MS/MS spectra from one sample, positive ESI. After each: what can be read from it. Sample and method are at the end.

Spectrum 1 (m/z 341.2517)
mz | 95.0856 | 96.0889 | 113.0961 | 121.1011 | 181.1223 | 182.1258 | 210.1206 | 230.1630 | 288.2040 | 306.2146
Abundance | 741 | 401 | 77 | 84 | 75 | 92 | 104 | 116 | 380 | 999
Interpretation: The ion is C19H34NO4+. The selected precursor is its M+1 isotope peak. Eluted at 570 s.

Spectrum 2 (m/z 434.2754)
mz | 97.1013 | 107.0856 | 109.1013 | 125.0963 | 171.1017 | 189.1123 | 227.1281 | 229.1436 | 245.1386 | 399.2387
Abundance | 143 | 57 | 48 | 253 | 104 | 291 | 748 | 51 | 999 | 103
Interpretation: Likely formula C21H36O8 ([M+NH4]+, ion C21H40NO8+). Eluted at 554 s.
Peaks:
399.2387 = C21H35O7+
245.1386 = C12H21O5+
229.1436 = C12H21O4+
227.1281 = C12H19O4+
189.1123 = C9H17O4+
171.1017 = C9H15O3+
125.0963 = C8H13O+
109.1013 = C8H13+
107.0856 = C8H11+
97.1013 = C7H13+

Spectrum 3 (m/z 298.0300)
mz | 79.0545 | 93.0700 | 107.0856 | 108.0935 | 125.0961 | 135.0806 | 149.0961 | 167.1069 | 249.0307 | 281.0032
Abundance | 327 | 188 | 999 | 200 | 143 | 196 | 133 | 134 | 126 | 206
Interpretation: Mass differences fit NH3 to 281.0032. Ranked ion formulas (unconfirmed): C13H13ClNO3S+ (score 0.52, explains 85%). Assuming C13H13ClNO3S+: fragments: 281.0032 C13H10ClO3S+, 249.0307 C13H10ClO3+, 149.0961 C10H13O+, 135.0806 C9H11O+, 107.0856 C8H11+, 93.0700 C7H9+, 79.0545 C6H7+. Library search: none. Eluted at 438 s.

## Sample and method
Source given for the study: environmental samples
Instrument: Q Exactive
Study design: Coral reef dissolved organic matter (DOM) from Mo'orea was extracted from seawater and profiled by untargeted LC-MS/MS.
Material: seawater DOM (PPL extract)
Setting: coral reef, Mo'orea
Method: Q Exactive LC-MS/MS, PPL extract
Title: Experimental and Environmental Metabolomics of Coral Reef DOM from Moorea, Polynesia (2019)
